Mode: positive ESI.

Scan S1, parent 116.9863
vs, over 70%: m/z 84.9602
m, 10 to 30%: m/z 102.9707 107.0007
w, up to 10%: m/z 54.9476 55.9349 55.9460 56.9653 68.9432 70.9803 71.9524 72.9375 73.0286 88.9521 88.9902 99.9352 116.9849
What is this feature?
Reads as inorganic or metal-containing ion. Confidence 0.80. The spectrum may be mixed. Observed at 65 s. Energy setting: 40.

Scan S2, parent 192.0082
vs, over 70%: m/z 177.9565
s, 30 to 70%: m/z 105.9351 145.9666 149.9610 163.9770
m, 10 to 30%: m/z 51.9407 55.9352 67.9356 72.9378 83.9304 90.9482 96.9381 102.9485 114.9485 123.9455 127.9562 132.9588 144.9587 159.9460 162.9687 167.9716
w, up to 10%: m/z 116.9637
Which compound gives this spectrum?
Reads as inorganic or metal-containing ion. Confidence 0.80. The spectrum may be mixed. Observed at 65 s. Energy setting: 40.

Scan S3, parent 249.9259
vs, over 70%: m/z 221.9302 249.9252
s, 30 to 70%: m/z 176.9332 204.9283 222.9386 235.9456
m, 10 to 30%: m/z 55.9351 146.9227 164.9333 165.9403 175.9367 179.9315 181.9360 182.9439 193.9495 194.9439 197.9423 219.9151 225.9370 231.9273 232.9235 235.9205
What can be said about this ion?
Reads as inorganic or metal-containing ion. Confidence 0.80. The spectrum may be mixed. Observed at 66 s. Energy setting: 40.

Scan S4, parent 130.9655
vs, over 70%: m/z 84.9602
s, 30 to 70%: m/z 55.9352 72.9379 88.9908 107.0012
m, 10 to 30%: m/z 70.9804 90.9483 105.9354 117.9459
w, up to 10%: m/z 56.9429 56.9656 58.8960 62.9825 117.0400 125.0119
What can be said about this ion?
Reads as inorganic or metal-containing ion. Confidence 0.80. The spectrum may be mixed. Observed at 66 s. Energy setting: 40.

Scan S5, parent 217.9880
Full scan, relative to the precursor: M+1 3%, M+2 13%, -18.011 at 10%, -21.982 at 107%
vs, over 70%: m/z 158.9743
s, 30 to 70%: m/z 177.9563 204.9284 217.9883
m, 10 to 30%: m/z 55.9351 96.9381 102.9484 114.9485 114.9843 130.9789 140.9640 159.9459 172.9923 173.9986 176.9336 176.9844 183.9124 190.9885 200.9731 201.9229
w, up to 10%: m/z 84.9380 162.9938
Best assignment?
Reads as inorganic or metal-containing ion. Confidence 0.80. Observed at 65 s. Energy setting: 40.

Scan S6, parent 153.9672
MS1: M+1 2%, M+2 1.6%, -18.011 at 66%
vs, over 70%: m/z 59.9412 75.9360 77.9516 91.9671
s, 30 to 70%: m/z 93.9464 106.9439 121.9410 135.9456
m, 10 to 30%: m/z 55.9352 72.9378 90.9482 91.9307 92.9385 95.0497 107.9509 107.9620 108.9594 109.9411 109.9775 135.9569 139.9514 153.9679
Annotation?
Reads as inorganic or metal-containing ion. Confidence 0.80. Observed at 66 s. Energy setting: 40.

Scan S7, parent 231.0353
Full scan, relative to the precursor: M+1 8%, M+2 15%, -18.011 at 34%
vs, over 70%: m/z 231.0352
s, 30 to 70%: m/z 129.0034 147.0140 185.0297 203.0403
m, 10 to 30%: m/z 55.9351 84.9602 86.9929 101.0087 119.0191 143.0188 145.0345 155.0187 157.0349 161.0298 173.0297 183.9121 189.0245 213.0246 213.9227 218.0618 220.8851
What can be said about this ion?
Neutral losses: CO to 203.0403, C2H2O to 189.0245, CH2O2 to 185.0297, C2H2O3 to 157.0349. No formula scored well. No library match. Observed at 65 s. Energy setting: 40.

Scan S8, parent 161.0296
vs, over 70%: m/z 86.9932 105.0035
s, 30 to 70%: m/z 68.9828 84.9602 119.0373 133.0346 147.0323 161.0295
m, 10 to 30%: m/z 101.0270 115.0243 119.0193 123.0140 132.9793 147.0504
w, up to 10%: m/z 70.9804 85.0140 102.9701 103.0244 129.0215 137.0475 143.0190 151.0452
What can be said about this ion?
Likely magnesium adduct ion: MgC4H9O5+. Confidence 0.71. The spectrum may be mixed. Observed at 66 s. Energy setting: 40.

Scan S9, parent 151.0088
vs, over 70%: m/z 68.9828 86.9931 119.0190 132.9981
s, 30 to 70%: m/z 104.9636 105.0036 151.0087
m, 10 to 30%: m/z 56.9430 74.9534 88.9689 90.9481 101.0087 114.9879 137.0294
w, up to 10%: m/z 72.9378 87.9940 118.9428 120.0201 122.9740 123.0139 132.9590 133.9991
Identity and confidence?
Likely magnesium adduct ion: MgC2H7O6+. Confidence 0.72. The spectrum may be mixed. Observed at 66 s. Energy setting: 40.

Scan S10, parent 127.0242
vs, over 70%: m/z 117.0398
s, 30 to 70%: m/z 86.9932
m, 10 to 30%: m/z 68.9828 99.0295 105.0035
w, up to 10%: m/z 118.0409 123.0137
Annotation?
Likely magnesium adduct ion: MgC4H7O3+. Confidence 0.75. The spectrum may be mixed. Observed at 66 s. Energy setting: 40.

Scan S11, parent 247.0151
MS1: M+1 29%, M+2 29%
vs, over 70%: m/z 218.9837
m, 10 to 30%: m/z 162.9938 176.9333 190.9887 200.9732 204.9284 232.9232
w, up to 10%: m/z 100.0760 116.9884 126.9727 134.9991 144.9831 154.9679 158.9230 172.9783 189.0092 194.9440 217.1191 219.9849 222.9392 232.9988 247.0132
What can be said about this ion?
Reads as inorganic or metal-containing ion. Confidence 0.80. Observed at 66 s. Energy setting: 40.

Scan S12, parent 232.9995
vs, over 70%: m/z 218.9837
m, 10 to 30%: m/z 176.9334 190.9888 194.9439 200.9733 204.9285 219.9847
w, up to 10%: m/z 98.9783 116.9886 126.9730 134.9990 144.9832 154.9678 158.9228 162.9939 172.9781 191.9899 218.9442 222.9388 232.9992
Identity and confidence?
Reads as inorganic or metal-containing ion. Confidence 0.80. The spectrum may be mixed. Observed at 65 s. Energy setting: 40.

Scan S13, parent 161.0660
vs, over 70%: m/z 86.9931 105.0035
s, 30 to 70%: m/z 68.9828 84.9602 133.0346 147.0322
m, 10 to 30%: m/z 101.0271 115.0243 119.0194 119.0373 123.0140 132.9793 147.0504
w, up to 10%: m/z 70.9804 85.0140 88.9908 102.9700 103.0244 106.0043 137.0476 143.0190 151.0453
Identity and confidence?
Likely magnesium adduct ion: MgC5H13O4+. Confidence 0.78. The spectrum may be mixed. Observed at 66 s. Energy setting: 40.

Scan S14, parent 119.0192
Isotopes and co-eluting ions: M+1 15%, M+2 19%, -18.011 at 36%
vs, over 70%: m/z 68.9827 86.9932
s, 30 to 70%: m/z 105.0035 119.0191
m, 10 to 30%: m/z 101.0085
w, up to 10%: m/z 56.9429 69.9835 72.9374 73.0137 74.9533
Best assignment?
Likely magnesium adduct ion: MgC2H7O4+. Confidence 0.95. Observed at 66 s. Energy setting: 40.

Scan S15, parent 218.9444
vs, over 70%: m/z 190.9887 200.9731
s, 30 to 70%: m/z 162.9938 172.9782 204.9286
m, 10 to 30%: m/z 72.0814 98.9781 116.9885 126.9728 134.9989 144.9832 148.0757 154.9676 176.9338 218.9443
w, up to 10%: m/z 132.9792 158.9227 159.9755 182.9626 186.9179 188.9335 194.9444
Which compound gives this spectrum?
Reads as inorganic or metal-containing ion. Confidence 0.80. The spectrum may be mixed. Observed at 65 s. Energy setting: 40.

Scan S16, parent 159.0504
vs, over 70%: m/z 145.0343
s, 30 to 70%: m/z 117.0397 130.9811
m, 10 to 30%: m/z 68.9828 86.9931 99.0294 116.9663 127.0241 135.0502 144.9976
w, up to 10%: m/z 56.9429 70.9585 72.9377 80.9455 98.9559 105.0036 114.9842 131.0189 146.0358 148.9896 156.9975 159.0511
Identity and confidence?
Likely magnesium adduct ion: MgC5H11O4+. Confidence 0.80. The spectrum may be mixed. Observed at 65 s. Energy setting: 40.

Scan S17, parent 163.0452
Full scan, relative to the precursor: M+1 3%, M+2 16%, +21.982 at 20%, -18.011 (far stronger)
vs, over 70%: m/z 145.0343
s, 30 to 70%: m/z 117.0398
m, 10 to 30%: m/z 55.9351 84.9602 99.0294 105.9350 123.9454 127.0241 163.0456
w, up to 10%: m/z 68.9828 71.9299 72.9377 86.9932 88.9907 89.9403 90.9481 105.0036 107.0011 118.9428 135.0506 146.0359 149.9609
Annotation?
Likely magnesium adduct ion: MgC4H11O5+. Confidence 0.59. Observed at 66 s. Energy setting: 40.

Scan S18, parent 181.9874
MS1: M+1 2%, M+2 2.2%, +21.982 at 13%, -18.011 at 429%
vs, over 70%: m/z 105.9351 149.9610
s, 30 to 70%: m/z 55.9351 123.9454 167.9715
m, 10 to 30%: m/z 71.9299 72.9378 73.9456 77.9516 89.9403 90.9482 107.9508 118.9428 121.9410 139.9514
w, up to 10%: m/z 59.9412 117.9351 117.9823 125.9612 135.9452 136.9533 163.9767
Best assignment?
Reads as inorganic or metal-containing ion. Confidence 0.80. Observed at 66 s. Energy setting: 40.

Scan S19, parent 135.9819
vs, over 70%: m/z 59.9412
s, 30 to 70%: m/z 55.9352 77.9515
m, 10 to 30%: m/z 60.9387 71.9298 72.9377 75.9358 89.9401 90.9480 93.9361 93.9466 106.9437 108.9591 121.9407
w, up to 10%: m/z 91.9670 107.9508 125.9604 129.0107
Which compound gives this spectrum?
Reads as inorganic or metal-containing ion. Confidence 0.80. The spectrum may be mixed. Observed at 65 s. Energy setting: 40.

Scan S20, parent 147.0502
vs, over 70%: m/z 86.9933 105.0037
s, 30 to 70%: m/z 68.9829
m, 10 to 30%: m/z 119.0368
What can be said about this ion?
Likely magnesium adduct ion: MgC4H11O4+. Confidence 0.54. The spectrum may be mixed. Observed at 66 s. Energy setting: 40.

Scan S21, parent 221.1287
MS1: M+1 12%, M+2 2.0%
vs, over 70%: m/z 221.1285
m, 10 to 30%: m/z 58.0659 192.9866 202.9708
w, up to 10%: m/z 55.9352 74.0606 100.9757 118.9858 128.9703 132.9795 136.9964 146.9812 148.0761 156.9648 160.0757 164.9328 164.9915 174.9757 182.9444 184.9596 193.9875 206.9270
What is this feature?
The ion is C12H17N2O2+. A better scan would help confirm this. Observed at 66 s. Energy setting: 40.

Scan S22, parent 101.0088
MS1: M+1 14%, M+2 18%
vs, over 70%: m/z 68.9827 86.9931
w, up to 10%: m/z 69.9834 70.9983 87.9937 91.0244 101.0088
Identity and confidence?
Likely magnesium adduct ion: MgC2H5O3+. Confidence 0.76. Observed at 66 s. Energy setting: 40.

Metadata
Organism: Triticum aestivum
MS platform: Thermo Q Exactive HF-X Orbitrap
Run details: extract: 80% methanol; method: positive polarity, C18; strain: Zhoumai 22; material: grain; cultivar: ZM22; chromatography: Reversed phase; Thermo Hypersil GOLD C18 (100 x 2.1mm, 1.9um)
Study: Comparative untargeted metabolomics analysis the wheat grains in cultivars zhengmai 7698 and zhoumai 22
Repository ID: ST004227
